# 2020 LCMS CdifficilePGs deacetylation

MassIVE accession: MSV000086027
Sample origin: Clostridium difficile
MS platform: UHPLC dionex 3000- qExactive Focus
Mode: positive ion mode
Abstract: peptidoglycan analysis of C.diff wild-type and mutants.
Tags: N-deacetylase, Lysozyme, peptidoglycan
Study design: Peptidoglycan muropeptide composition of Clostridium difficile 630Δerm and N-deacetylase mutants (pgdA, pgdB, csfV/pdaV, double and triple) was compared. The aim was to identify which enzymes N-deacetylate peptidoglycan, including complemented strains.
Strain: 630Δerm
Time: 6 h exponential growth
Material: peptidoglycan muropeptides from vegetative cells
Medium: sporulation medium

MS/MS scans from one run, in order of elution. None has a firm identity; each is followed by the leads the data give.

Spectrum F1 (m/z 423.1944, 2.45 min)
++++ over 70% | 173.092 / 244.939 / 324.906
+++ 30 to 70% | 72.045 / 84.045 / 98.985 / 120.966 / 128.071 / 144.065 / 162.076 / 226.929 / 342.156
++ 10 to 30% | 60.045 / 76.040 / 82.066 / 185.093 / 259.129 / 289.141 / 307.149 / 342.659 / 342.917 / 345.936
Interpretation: Small ions: 173.092 C7H13N2O3+, 144.065 C6H10NO3+, 128.071 C6H10NO2+, 84.045 C4H6NO+, 82.066 C5H8N+, 76.040 C2H6NO2+, 72.045 C3H6NO+, 60.045 C2H6NO+. Often a marker: 84.045 (glutamate or glutamine fragment); isomers are possible.

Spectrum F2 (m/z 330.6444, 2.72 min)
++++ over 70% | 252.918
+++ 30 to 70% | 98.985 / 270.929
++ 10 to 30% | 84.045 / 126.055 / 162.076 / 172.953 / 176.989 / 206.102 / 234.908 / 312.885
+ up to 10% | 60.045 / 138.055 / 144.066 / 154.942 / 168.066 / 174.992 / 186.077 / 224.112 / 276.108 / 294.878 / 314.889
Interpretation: Small ions: 126.055 C6H8NO2+, 84.045 C4H6NO+, 60.045 C2H6NO+.

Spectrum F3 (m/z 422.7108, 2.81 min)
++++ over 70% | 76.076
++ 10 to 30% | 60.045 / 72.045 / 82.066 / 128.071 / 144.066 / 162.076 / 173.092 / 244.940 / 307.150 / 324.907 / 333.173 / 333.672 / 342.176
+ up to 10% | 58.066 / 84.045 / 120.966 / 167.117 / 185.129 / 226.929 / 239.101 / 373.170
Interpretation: Small ions: 173.092 C7H13N2O3+, 144.066 C6H10NO3+, 128.071 C6H10NO2+, 84.045 C4H6NO+, 82.066 C5H8N+, 76.076 C3H10NO+, 72.045 C3H6NO+, 60.045 C2H6NO+.

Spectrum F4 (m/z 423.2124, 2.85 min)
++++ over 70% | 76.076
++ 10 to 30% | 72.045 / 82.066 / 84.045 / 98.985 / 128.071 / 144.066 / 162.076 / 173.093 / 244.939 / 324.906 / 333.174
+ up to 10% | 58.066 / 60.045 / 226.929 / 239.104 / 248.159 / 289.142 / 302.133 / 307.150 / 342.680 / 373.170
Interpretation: Small ions: 173.093 C7H13N2O3+, 144.066 C6H10NO3+, 128.071 C6H10NO2+, 84.045 C4H6NO+, 82.066 C5H8N+, 76.076 C3H10NO+, 72.045 C3H6NO+, 60.045 C2H6NO+, 58.066 C3H8N+.

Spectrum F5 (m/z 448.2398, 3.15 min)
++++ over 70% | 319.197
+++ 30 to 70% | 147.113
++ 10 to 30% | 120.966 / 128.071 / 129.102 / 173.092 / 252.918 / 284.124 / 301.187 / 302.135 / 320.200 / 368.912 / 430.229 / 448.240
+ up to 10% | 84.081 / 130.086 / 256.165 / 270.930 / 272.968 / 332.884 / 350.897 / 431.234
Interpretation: Small ions: 173.092 C7H13N2O3+, 147.113 C6H15N2O2+, 129.102 C6H13N2O+, 128.071 C6H10NO2+, 84.081 C5H10N+.

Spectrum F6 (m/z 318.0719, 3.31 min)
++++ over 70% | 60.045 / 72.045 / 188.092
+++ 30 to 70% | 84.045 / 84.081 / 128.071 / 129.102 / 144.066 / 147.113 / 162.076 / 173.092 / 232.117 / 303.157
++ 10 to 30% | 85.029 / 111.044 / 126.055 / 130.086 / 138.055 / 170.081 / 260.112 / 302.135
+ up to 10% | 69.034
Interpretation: Small ions: 144.066 C6H10NO3+, 138.055 C7H8NO2+, 130.086 C6H12NO2+, 128.071 C6H10NO2+, 126.055 C6H8NO2+, 111.044 C6H7O2+, 85.029 C4H5O2+, 84.081 C5H10N+, 84.045 C4H6NO+, 72.045 C3H6NO+, 69.034 C4H5O+, 60.045 C2H6NO+. Often a marker: 84.081 (lysine or pipecolate immonium), 84.045 (glutamate or glutamine fragment); isomers are possible.

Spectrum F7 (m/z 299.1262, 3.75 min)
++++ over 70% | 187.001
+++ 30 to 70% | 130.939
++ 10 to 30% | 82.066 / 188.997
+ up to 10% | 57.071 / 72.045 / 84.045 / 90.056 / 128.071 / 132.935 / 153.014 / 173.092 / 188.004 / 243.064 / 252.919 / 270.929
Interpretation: Small ions: 128.071 C6H10NO2+, 90.056 C3H8NO2+, 84.045 C4H6NO+, 82.066 C5H8N+.

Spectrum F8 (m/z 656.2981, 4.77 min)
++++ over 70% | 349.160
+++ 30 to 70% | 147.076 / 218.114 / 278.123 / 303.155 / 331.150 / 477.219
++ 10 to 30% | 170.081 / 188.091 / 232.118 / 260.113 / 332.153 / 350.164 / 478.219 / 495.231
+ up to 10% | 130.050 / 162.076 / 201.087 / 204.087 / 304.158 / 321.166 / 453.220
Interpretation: Small ions: 147.076 C5H11N2O3+, 130.050 C5H8NO3+.

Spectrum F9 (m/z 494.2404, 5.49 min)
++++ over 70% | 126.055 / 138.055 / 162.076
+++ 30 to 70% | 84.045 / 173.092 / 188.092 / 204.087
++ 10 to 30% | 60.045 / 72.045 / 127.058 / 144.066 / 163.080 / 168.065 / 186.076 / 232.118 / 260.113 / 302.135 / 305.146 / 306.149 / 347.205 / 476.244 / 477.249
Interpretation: Small ions: 173.092 C7H13N2O3+, 144.066 C6H10NO3+, 138.055 C7H8NO2+, 126.055 C6H8NO2+, 84.045 C4H6NO+, 72.045 C3H6NO+, 60.045 C2H6NO+. Often a marker: 84.045 (glutamate or glutamine fragment); isomers are possible.

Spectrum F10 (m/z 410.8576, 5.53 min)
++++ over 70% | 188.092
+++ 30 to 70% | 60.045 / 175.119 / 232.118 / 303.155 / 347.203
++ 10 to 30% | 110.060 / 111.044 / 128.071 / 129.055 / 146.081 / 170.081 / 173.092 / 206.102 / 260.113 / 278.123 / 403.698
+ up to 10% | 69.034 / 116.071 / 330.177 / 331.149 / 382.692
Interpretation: Small ions: 173.092 C7H13N2O3+, 146.081 C6H12NO3+, 129.055 C6H9O3+, 128.071 C6H10NO2+, 116.071 C5H10NO2+, 111.044 C6H7O2+, 110.060 C6H8NO+, 69.034 C4H5O+, 60.045 C2H6NO+.

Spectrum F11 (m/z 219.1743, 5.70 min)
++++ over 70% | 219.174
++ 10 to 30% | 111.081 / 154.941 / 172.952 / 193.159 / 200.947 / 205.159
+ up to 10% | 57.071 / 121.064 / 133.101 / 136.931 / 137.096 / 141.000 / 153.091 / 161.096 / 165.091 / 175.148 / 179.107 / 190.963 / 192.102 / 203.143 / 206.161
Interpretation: Ion formula C15H23O+; adduct and structure open.

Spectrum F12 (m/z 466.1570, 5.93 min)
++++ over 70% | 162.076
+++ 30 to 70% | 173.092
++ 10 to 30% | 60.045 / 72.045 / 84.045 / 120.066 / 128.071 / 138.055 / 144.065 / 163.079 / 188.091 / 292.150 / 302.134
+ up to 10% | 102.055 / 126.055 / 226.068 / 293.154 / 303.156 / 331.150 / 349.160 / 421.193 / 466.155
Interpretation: Small ions: 173.092 C7H13N2O3+, 144.065 C6H10NO3+, 128.071 C6H10NO2+, 126.055 C6H8NO2+, 120.066 C4H10NO3+, 102.055 C4H8NO2+, 84.045 C4H6NO+, 72.045 C3H6NO+, 60.045 C2H6NO+. Often a marker: 84.045 (glutamate or glutamine fragment); isomers are possible.

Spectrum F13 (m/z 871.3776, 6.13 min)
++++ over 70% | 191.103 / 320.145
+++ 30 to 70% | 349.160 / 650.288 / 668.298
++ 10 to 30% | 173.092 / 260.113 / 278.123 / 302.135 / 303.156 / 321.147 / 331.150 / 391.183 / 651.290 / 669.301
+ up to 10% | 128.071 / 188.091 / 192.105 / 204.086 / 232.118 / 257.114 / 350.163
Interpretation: Small ions: 173.092 C7H13N2O3+, 128.071 C6H10NO2+.

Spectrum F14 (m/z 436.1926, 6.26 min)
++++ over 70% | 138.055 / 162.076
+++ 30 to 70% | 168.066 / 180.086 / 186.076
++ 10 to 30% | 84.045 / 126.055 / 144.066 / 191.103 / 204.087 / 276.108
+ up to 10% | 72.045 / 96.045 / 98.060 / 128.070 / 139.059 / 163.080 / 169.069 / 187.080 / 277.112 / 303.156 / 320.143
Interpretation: Small ions: 144.066 C6H10NO3+, 138.055 C7H8NO2+, 126.055 C6H8NO2+, 84.045 C4H6NO+.

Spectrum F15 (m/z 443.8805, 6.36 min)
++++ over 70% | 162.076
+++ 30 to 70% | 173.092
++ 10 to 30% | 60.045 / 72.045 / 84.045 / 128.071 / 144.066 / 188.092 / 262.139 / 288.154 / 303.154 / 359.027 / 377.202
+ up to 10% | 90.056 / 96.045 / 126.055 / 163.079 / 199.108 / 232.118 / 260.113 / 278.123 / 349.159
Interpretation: Small ions: 173.092 C7H13N2O3+, 144.066 C6H10NO3+, 126.055 C6H8NO2+, 96.045 C5H6NO+, 90.056 C3H8NO2+, 84.045 C4H6NO+, 72.045 C3H6NO+, 60.045 C2H6NO+. Often a marker: 84.045 (glutamate or glutamine fragment); isomers are possible.

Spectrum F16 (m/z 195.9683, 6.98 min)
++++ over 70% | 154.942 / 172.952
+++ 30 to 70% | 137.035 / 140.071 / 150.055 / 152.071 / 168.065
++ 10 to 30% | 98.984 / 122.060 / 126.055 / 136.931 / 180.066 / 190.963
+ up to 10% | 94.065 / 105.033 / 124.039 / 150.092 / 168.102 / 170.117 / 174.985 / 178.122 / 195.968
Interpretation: No confident match or formula.

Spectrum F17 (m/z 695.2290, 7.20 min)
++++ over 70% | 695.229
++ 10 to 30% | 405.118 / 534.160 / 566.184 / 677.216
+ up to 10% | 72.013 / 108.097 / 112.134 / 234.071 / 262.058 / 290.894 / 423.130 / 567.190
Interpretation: Mass differences fit H2O to 677.216, C5H7NO3 to 566.184.

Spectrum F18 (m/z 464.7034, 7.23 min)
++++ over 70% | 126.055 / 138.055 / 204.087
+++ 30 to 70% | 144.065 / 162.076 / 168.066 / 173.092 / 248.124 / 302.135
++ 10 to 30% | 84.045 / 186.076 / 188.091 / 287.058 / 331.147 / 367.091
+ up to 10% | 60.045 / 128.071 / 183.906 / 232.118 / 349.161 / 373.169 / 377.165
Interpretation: Small ions: 173.092 C7H13N2O3+, 168.066 C8H10NO3+, 144.065 C6H10NO3+, 138.055 C7H8NO2+, 128.071 C6H10NO2+, 126.055 C6H8NO2+, 84.045 C4H6NO+, 60.045 C2H6NO+.

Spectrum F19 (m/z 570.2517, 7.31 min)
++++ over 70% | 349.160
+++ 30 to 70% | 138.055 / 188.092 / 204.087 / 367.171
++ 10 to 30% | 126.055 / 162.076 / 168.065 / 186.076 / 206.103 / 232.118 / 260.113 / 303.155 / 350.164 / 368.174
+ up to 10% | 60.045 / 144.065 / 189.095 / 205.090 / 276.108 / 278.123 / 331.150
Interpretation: Small ions: 144.065 C6H10NO3+, 126.055 C6H8NO2+, 60.045 C2H6NO+. Ranked ion formulas (unconfirmed): C26H40N3O9S+ (score 0.15, explains 100%).

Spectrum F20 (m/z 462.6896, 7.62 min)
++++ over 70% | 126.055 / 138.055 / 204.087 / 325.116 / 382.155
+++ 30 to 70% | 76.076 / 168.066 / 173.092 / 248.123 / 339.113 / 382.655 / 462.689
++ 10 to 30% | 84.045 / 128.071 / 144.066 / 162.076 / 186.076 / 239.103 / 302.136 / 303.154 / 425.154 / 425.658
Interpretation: Small ions: 173.092 C7H13N2O3+, 144.066 C6H10NO3+, 138.055 C7H8NO2+, 128.071 C6H10NO2+, 126.055 C6H8NO2+, 84.045 C4H6NO+, 76.076 C3H10NO+. Often a marker: 84.045 (glutamate or glutamine fragment); isomers are possible.

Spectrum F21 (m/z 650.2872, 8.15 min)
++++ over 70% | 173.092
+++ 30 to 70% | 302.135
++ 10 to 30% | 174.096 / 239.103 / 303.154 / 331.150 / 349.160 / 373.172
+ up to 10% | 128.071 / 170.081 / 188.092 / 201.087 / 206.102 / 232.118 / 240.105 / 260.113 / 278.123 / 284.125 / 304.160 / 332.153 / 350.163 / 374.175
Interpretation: Small ions: 173.092 C7H13N2O3+, 128.071 C6H10NO2+.

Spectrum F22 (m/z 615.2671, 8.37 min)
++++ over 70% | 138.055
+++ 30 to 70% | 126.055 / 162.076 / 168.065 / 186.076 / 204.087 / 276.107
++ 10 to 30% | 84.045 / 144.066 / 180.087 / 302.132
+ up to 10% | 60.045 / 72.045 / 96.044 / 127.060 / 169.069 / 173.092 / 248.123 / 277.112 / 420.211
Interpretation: Small ions: 173.092 C7H13N2O3+, 144.066 C6H10NO3+, 126.055 C6H8NO2+, 84.045 C4H6NO+, 60.045 C2H6NO+. Often a marker: 84.045 (glutamate or glutamine fragment); isomers are possible.
